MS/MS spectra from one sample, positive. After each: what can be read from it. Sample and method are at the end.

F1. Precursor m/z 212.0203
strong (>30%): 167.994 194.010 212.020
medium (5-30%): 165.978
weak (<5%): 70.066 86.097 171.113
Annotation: Neutral losses: H2O to 194.010. Main product ions: 194.010 C9H8NS2+, 167.994 C7H6NS2+. Likely 2-(1,3-benzothiazol-2-ylsulfanyl)ethanol, OCCSc1nc2ccccc2s1 (C9H9NOS2, [M+H]+). Likely class: Benzothiazoles. Retention time: 7.5 min.
Candidates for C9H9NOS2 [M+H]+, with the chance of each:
2-(1,3-benzothiazol-2-ylsulfanyl)ethanol, OCCSc1nc2ccccc2s1: 0.79
none of these: 0.21

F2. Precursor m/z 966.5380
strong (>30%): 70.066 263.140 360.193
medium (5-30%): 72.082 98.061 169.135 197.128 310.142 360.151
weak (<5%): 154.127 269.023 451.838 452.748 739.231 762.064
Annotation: Fragments: 263.140 C14H19N2O3+, 70.066 C4H8N+. Likely formula C48H71N9O12 ([M+H]+, ion C48H72N9O12+). Retention time: 7.2 min.

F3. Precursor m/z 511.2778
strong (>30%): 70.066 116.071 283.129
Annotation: Likely formula C24H38N4O8 ([M+H]+, ion C24H39N4O8+). This scan alone may not settle the call. Retention time: 7.2 min.

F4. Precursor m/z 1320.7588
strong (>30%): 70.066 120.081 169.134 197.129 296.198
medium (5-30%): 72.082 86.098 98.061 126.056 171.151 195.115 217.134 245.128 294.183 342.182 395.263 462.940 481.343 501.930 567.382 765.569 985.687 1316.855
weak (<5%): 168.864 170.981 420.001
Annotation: Fragments with one fitting formula: 169.134 C9H17N2O+, 126.056 C6H8NO2+, 120.081 C8H10N+, 98.061 C5H8NO+, 70.066 C4H8N+. Retention time: 6.9 min.

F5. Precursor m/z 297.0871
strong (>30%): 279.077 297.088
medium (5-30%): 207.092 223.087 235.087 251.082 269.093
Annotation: Neutral losses: H2O to 279.077, CO to 269.093, CH2O2 to 251.082. Peaks explained: 279.077 C16H11N2O3+, 235.087 C15H11N2O+. Likely formula C16H12N2O4 ([M+H]+, ion C16H13N2O4+). Retention time: 6.9 min.

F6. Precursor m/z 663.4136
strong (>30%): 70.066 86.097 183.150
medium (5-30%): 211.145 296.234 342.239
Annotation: Fragments with one fitting formula: 86.097 C5H12N+, 70.066 C4H8N+. Retention time: 7.4 min.

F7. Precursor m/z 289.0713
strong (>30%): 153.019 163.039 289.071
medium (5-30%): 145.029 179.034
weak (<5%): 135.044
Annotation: Fragments: 179.034 C9H7O4+, 163.039 C9H7O3+, 153.019 C7H5O4+, 145.029 C9H5O2+. Likely Eriodictyol, O=C1CC(c2ccc(O)c(O)c2)Oc2cc(O)cc(O)c21 or a close isomer (C15H12O6, [M+H]+). Likely class: Linear 1,3-diarylpropanoids. Retention time: 7.0 min.
Candidates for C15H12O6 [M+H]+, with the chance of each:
Eriodictyol, O=C1CC(c2ccc(O)c(O)c2)Oc2cc(O)cc(O)c21: 0.47
2',3,4,4',6'-pentahydroxychalcone, O=C(C=Cc1ccc(O)c(O)c1)c1c(O)cc(O)cc1O: 0.22
none of these: 0.31

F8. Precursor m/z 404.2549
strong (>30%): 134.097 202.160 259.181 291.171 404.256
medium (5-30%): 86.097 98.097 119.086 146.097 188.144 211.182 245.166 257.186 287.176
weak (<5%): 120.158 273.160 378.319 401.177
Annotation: Candidate ion formulas, none certain: C22H34N3O4+, score 0.60. If right, neutral C22H33N3O4, [M+H]+. Assuming C22H34N3O4+: main product ions: 291.171 C16H23N2O3+, 259.181 C16H23N2O+, 257.186 C13H25N2O3+, 245.166 C15H21N2O+, 202.160 C14H20N+, 134.097 C9H12N+. Retention time: 7.6 min.

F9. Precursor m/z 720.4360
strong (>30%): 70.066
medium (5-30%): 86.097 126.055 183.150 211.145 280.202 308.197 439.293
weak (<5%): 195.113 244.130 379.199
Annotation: Fragments with one fitting formula: 126.055 C6H8NO2+, 86.097 C5H12N+, 70.066 C4H8N+. Retention time: 7.2 min.

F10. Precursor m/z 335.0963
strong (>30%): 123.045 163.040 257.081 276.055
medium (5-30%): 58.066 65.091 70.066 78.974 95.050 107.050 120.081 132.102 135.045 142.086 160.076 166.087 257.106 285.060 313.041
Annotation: Fragments with one fitting formula: 132.102 C6H14NO2+, 123.045 C7H7O2+, 120.081 C8H10N+, 107.050 C7H7O+, 95.050 C6H7O+. Retention time: 6.9 min.

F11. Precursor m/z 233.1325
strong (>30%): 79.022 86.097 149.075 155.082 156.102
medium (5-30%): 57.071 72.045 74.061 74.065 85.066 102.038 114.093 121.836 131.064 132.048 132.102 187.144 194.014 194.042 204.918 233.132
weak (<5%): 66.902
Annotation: Assigned ions: 156.102 C8H14NO2+, 155.082 C7H11N2O2+. Likely formula C10H20N2O2S ([M+H]+, ion C10H21N2O2S+). Likely class: Carboxylic acids and derivatives. Retention time: 6.8 min.

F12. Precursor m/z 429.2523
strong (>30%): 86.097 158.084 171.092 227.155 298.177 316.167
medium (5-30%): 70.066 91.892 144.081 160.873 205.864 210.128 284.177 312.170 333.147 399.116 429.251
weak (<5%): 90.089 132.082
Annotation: Assigned ions: 316.167 C17H22N3O3+, 298.177 C14H24N3O4+, 227.155 C15H19N2+, 171.092 C11H11N2+, 86.097 C5H12N+, 70.066 C4H8N+. Likely formula C23H32N4O4 ([M+H]+, ion C23H33N4O4+). Retention time: 7.0 min.

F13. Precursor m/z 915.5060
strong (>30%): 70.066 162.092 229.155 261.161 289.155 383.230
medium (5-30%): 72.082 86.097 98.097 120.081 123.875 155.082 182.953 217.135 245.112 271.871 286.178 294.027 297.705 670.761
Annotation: Fragments with one fitting formula: 155.082 C7H11N2O2+, 98.097 C6H12N+, 86.097 C5H12N+, 72.082 C4H10N+, 70.066 C4H8N+. Retention time: 6.9 min.

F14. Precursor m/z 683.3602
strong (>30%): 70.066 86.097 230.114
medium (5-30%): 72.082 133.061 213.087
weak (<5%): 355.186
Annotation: Assigned ions: 230.114 C9H16N3O4+, 86.097 C5H12N+, 70.066 C4H8N+. Tentative composition C31H51N6O11+. Retention time: 7.4 min.

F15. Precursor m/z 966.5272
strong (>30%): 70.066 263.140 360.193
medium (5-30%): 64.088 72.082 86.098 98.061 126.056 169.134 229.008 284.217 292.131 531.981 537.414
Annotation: Fragments: 263.140 C14H19N2O3+, 169.134 C9H17N2O+, 72.082 C4H10N+, 70.066 C4H8N+. Likely formula C48H71N9O12 ([M+H]+, ion C48H72N9O12+). Retention time: 7.2 min.

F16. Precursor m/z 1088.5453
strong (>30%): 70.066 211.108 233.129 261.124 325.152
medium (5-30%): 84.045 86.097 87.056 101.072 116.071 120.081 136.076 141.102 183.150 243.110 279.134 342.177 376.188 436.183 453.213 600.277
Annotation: Tentative composition C53H74N11O14+. Retention time: 7.2 min.

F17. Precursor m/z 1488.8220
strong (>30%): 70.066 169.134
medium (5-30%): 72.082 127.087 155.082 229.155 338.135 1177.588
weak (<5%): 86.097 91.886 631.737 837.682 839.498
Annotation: Fragments with one fitting formula: 155.082 C7H11N2O2+, 127.087 C6H11N2O+, 70.066 C4H8N+. Retention time: 6.9 min.

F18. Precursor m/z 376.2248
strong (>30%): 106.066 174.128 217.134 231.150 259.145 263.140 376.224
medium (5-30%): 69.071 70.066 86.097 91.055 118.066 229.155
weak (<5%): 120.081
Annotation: Tentative composition C20H30N3O4+. Likely class: Carboxylic acids and derivatives. Retention time: 6.8 min.

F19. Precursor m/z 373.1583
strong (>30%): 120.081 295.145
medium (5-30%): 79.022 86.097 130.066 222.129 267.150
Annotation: Fragments with one fitting formula: 130.066 C9H8N+, 120.081 C8H10N+, 86.097 C5H12N+. Candidate ion formulas, none certain: C20H25N2O3S+, score 0.49. Retention time: 7.0 min.

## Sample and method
Organism or sample type: Bacteroides thetaiotaomicron
Mass spectrometer: Q Exactive
Sample: treatment: chemical mixture added; extract: methanol-water 1:1; time: 24 h; strain: VPI-5482; method: C18 reverse phase, positive ESI, Q Exactive
Project: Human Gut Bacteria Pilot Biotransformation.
